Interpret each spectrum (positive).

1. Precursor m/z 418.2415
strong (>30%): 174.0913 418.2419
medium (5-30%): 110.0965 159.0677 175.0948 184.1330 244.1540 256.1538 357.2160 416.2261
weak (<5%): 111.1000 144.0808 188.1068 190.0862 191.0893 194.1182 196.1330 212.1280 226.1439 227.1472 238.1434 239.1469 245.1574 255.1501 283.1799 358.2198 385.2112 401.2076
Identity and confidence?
Likely formula C23H32N2O5 ([M+H]+, ion C23H33N2O5+). The selected precursor is its M+1 isotope peak. tR 842 s.

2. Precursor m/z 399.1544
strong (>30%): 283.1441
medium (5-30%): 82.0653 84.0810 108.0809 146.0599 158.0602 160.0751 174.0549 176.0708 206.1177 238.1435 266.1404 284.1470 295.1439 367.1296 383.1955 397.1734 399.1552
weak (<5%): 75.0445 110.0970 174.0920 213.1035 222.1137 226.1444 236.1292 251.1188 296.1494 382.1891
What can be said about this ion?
Tentative composition C21H23N2O6+. tR 840 s.
Peak formulas, by exact mass: 399.1552 = C21H23N2O6+ (precursor); 367.1296 = C20H19N2O5+; 295.1439 = C18H19N2O2+; 283.1441 = C17H19N2O2+; 236.1292 = C13H18NO3+; 222.1137 = C12H16NO3+; 213.1035 = C13H13N2O+; 206.1177 = C12H16NO2+; 176.0708 = C10H10NO2+; 174.0920 = C11H12NO+; 174.0549 = C10H8NO2+; 160.0751 = C10H10NO+; 158.0602 = C10H8NO+; 146.0599 = C9H8NO+; 110.0970 = C7H12N+; 108.0809 = C7H10N+; 84.0810 = C5H10N+; 82.0653 = C5H8N+; 75.0445 = C3H7O2+
Possible structures for C21H22N2O6 [M+H]+ (probability): 20% CCC=Cc1c(C)c(-c2ccccc2[N+](=O)[O-])c(CC(=O)OC=CC(=O)O)n1C; 80% not listed

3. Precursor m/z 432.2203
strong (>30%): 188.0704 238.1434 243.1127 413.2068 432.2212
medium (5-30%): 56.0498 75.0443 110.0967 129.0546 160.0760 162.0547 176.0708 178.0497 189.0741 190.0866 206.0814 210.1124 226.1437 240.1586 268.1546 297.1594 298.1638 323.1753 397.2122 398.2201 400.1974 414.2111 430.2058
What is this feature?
Likely formula C23H30N2O6 ([M+H]+, ion C23H31N2O6+). The selected precursor is its M+1 isotope peak. tR 840 s.

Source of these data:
Sample origin: Mitragyna speciosa
MS platform: Q Exactive Plus
Sample: method: positive mode, Q Exactive Plus; material: leaf; strain: red vein
Data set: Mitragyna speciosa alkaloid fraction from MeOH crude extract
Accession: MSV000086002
